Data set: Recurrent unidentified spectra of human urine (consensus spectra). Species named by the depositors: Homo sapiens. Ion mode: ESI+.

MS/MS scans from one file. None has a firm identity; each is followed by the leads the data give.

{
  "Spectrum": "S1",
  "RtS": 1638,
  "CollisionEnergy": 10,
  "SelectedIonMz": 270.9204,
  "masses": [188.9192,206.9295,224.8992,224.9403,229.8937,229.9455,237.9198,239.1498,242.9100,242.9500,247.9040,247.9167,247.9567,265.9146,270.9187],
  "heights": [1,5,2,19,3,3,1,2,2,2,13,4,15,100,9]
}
Likely inorganic or metal-containing ion.

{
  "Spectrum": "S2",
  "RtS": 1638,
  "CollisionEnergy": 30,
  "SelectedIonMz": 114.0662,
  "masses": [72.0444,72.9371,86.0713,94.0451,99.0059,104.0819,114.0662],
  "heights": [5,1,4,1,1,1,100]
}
[M+H]+ of C4H7N3O; best candidate, uncertain: Creatinine, CN1CC(=O)NC1=N.
Candidates, with the chance of each: Creatinine, CN1CC(=O)NC1=N as [M+H]+: 68%; Creatine, CN(CC(=O)O)C(=N)N as [M+H-H2O]+: 5%; something else: 27%
Peaks: m/z 72.0444 C3H6NO+; m/z 86.0713 C3H8N3+; m/z 114.0662 C4H8N3O+ (precursor)

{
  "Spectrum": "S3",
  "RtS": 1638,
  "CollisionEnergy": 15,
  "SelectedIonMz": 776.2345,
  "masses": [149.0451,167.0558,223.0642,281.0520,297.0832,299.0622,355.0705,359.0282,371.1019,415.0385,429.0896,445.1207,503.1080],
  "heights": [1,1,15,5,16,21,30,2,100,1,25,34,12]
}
Likely siloxane background ion.

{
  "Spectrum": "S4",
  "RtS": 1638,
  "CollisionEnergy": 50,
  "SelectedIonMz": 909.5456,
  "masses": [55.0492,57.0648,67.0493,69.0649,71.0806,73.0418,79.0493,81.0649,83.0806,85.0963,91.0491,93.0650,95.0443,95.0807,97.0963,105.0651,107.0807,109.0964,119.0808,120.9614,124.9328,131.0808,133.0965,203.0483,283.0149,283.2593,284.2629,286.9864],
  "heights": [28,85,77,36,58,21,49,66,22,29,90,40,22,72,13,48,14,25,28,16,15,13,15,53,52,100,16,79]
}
Ion formula probably C47H83NaO13P+. This spectrum alone may not be enough to confirm it. Some main peaks are unassigned, so the spectrum may be mixed.

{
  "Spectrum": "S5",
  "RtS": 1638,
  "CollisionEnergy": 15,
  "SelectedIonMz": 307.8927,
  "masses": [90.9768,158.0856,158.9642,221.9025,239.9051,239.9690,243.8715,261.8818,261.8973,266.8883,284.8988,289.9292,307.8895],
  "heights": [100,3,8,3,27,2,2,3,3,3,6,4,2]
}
Likely inorganic or metal-containing ion.

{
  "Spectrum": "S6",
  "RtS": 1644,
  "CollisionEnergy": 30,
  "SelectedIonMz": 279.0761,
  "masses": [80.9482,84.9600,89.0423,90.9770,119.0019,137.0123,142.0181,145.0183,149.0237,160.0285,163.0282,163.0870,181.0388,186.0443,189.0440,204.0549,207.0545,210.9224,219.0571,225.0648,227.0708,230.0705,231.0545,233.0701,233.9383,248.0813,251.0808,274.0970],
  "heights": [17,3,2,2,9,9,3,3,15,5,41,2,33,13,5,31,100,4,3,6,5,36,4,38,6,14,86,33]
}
Neutral losses: CO to 251.0808, CH2O2 to 233.0701. Tentative formulas, best first: C8H15N4O5S+, score 0.09. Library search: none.

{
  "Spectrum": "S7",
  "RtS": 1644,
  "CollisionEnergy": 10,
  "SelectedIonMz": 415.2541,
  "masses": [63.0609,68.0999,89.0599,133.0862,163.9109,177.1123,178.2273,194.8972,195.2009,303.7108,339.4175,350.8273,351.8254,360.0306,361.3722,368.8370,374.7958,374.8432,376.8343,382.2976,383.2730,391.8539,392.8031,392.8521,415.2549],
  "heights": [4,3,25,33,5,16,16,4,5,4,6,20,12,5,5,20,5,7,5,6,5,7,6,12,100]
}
[M+H]+ of C18H38O10, probably Nonaethylene glycol, OCCOCCOCCOCCOCCOCCOCCOCCOCCO.

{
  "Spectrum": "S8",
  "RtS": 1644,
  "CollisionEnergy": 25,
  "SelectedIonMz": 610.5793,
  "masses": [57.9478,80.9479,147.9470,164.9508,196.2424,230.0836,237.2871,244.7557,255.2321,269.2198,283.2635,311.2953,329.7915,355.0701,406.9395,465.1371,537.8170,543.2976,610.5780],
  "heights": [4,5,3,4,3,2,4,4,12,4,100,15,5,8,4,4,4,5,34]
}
Tentative formulas, best first: C38H76NO4+, score 0.17. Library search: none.

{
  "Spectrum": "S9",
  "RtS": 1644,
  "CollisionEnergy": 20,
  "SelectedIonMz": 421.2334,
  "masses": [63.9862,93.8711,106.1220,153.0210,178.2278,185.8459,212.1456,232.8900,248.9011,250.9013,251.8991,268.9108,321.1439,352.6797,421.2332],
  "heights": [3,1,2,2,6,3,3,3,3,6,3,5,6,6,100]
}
Ion formula probably C18H39NaO7P+.

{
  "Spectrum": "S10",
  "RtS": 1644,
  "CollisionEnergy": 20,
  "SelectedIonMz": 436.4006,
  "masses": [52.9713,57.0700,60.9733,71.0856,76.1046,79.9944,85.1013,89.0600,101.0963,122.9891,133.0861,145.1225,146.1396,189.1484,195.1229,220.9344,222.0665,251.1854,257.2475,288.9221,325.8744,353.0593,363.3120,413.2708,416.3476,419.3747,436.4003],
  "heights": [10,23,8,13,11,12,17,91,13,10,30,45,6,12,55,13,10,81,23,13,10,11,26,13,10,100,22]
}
Tentatively 1-[2-[2-[2-(2-butoxyethoxy)ethoxy]ethoxy]ethoxy]dodecane, CCCCCCCCCCCCOCCOCCOCCOCCOCCCC or a related isomer (C24H50O5, [M+NH4]+). Class: Organooxygen compounds.
Candidates for C24H50O5 [M+NH4]+, with the chance of each: 1-[2-[2-[2-(2-butoxyethoxy)ethoxy]ethoxy]ethoxy]dodecane, CCCCCCCCCCCCOCCOCCOCCOCCOCCCC: 55%; something else: 45%
Peaks: m/z 57.0700 C4H9+; m/z 71.0856 C5H11+; m/z 85.1013 C6H13+; m/z 101.0963 C6H13O+; m/z 145.1225 C8H17O2+; m/z 189.1484 C10H21O3+; m/z 195.1229 C8H19O5+; m/z 251.1854 C12H27O5+; m/z 363.3120 C20H43O5+; m/z 419.3747 C24H51O5+; m/z 436.4003 C24H54NO5+ (precursor)

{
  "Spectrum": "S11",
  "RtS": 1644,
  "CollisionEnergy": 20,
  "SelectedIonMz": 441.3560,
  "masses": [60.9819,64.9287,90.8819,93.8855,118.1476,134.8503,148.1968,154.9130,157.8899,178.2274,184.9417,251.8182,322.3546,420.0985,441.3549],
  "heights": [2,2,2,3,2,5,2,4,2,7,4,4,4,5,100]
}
Ion formula C24H50NaO5+; adduct and structure open. Another ion of the same compound would help confirm this.

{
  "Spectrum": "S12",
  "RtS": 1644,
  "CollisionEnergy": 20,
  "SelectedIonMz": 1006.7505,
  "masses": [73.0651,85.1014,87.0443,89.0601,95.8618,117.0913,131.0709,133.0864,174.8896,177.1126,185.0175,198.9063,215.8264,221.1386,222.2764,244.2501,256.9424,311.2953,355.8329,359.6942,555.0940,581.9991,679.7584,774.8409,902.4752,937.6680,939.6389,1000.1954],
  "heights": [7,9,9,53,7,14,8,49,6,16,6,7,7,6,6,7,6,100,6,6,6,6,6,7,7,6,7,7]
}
Low-mass fragments fit 133.0864 C6H13O3+, 131.0709 C6H11O3+, 117.0913 C6H13O2+, 89.0601 C4H9O2+, 87.0443 C4H7O2+, 85.1014 C6H13+, 73.0651 C4H9O+. Commonly read as 133.0864 (polyethylene glycol unit), 89.0601 (polyethylene glycol unit), though other structures fit. No formula scored well. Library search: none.

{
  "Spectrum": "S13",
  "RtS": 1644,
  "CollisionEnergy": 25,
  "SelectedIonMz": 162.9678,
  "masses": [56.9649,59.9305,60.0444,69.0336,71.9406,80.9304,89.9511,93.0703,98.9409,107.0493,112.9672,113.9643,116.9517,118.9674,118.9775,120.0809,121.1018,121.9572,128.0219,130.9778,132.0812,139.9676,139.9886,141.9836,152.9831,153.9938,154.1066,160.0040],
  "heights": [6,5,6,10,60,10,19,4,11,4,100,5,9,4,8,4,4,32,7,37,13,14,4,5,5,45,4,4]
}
Likely inorganic or metal-containing ion.

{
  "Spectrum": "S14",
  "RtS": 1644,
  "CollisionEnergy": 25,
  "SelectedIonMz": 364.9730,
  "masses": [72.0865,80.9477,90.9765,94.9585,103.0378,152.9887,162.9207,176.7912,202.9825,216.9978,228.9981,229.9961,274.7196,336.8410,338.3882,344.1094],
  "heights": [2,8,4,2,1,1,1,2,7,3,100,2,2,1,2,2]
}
Tentative formulas, best first: C10H6FN2O10S+, score 0.49. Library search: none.

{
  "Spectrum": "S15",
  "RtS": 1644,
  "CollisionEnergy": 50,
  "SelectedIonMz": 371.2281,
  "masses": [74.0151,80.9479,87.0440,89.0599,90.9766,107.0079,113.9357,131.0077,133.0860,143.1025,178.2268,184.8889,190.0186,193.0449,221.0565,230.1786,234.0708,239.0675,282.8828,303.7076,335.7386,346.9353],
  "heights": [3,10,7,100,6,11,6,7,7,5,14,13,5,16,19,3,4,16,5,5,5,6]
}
[M+H]+ of C16H34O9; best candidate, uncertain: Octaethylene glycol, OCCOCCOCCOCCOCCOCCOCCOCCO.
Candidates for C16H34O9 [M+H]+, with the chance of each: Octaethylene glycol, OCCOCCOCCOCCOCCOCCOCCOCCO: 66%; something else: 34%
Peaks: m/z 87.0440 C4H7O2+; m/z 89.0599 C4H9O2+; m/z 133.0860 C6H13O3+

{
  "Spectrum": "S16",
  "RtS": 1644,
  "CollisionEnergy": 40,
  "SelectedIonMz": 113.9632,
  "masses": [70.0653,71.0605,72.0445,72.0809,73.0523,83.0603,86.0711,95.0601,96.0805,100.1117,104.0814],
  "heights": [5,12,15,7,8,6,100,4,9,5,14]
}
No formula scored well. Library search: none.

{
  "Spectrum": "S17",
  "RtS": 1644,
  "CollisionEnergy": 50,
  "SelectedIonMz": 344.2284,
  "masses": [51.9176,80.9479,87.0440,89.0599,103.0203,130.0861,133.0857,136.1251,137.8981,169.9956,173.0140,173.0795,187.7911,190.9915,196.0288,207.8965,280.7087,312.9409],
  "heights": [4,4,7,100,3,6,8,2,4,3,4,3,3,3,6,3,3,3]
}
[M+NH4]+ of C14H30O8, probably heptaethylene glycol, OCCOCCOCCOCCOCCOCCOCCO. This scan alone may not settle the call.
Candidates for C14H30O8 [M+NH4]+, with the chance of each: heptaethylene glycol, OCCOCCOCCOCCOCCOCCOCCO: 81%; something else: 19%
Peaks: m/z 87.0440 C4H7O2+; m/z 89.0599 C4H9O2+ from *CCOCCO; m/z 133.0857 C6H13O3+ from *CCOCCOCCO

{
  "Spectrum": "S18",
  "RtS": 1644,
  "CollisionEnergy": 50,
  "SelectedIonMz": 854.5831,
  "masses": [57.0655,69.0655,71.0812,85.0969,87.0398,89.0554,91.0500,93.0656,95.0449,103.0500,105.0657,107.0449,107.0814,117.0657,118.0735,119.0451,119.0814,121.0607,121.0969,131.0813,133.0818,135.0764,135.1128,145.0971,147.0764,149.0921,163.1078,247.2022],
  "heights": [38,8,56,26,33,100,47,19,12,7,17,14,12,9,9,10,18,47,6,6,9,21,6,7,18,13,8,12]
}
Low-mass fragments fit 163.1078 C6H15N2O3+, 149.0921 C5H13N2O3+, 147.0764 C5H11N2O3+, 145.0971 C6H13N2O2+, 135.1128 C5H15N2O2+, 131.0813 C5H11N2O2+, 121.0969 C4H13N2O2+, 119.0814 C4H11N2O2+, 117.0657 C4H9N2O2+, 107.0814 C3H11N2O2+, 105.0657 C3H9N2O2+, 103.0500 C3H7N2O2+. No formula scored well. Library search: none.

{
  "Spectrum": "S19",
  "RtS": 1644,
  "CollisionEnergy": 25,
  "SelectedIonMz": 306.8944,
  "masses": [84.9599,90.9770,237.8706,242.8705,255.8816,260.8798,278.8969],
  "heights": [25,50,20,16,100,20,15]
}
Likely inorganic or metal-containing ion.
